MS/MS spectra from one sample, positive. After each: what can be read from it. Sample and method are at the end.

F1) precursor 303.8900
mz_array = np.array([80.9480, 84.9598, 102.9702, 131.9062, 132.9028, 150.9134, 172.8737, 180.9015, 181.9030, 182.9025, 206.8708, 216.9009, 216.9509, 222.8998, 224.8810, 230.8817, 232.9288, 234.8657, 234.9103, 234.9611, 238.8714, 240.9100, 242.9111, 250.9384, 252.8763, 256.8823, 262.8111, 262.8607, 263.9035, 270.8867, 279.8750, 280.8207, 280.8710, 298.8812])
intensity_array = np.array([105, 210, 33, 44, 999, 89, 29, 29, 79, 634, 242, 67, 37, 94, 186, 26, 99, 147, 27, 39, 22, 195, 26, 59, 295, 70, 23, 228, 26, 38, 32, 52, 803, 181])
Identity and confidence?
Likely inorganic or metal-containing ion. Estimated probability 0.65. Observed at 0.2 min.

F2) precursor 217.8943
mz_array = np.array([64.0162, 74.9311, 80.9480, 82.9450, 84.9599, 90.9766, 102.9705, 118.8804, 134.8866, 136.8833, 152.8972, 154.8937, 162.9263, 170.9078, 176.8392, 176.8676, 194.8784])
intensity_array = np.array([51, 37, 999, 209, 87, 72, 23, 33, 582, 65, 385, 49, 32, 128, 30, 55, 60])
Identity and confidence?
Likely inorganic or metal-containing ion. Estimated probability 0.65. Observed at 0.3 min.

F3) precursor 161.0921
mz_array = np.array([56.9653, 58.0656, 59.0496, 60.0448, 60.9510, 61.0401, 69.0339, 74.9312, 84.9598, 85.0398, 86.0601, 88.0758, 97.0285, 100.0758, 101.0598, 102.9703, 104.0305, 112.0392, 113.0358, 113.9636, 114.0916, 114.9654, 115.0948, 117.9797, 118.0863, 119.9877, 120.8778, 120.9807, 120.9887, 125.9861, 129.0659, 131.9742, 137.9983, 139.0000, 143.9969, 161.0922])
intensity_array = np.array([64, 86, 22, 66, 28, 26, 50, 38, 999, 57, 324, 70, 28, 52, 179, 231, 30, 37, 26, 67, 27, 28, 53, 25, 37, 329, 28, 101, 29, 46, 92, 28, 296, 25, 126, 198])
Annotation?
C6H13N2O3+; most likely C6H12N2O3 as [M+H]+. No structure assigned. Some main peaks are unassigned, so the spectrum may be mixed. Observed at 0.4 min.

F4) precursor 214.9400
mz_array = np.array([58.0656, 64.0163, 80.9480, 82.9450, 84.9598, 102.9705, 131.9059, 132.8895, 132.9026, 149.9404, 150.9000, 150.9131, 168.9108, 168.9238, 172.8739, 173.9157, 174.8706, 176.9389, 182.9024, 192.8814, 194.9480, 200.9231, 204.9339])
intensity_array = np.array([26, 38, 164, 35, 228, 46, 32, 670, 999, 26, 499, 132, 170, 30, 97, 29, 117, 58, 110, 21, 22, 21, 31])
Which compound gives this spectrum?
Likely inorganic or metal-containing ion. Estimated probability 0.65. Observed at 0.3 min.

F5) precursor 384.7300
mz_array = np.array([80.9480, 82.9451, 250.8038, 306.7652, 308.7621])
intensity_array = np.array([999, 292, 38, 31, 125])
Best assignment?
Likely inorganic or metal-containing ion. Estimated probability 0.80. Observed at 0.3 min.

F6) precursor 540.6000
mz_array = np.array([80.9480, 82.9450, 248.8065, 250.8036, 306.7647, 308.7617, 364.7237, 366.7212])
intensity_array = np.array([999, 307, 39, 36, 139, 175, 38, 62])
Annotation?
Likely inorganic or metal-containing ion. Estimated probability 0.80. Observed at 0.3 min.

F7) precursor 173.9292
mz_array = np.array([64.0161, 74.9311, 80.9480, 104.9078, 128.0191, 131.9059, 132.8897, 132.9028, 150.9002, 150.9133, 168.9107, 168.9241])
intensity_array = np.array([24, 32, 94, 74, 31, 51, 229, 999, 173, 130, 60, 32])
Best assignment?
Likely inorganic or metal-containing ion. Estimated probability 0.65. Observed at 0.2 min.

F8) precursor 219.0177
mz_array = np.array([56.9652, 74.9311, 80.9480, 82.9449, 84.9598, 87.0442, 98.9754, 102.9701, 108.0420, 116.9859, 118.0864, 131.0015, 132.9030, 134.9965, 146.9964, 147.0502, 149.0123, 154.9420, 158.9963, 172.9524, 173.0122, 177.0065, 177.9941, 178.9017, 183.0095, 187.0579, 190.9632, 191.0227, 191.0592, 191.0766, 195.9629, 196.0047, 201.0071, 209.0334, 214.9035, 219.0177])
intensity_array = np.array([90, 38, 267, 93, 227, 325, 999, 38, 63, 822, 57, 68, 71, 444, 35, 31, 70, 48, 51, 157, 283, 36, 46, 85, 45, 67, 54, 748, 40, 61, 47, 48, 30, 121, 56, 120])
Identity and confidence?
Mass differences fit CO to 191.0227, CH2O2 to 173.0122. Ranked ion formulas (unconfirmed): C4H13O6P2+, score 0.57. Top candidate: [M+H]+ of C4H12O6P2. If C4H13O6P2+: main product ions: 191.0227 C3H13O5P2+, 173.0122 C3H11O4P2+, 158.9963 C2H9O4P2+, 149.0123 CH11O4P2+, 134.9965 H9O4P2+, 131.0015 CH9O3P2+, 116.9859 H7O3P2+, 87.0442 C4H7O2+. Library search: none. Observed at 0.4 min.

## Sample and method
Source given for the study: environmental samples
Instrument: Q Exactive
Study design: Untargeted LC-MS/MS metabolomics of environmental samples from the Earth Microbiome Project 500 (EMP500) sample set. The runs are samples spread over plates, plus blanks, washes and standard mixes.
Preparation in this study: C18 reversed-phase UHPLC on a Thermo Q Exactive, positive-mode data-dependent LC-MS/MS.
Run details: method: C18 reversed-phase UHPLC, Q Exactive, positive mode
Title: EMP 500 Metabolomics
Tags: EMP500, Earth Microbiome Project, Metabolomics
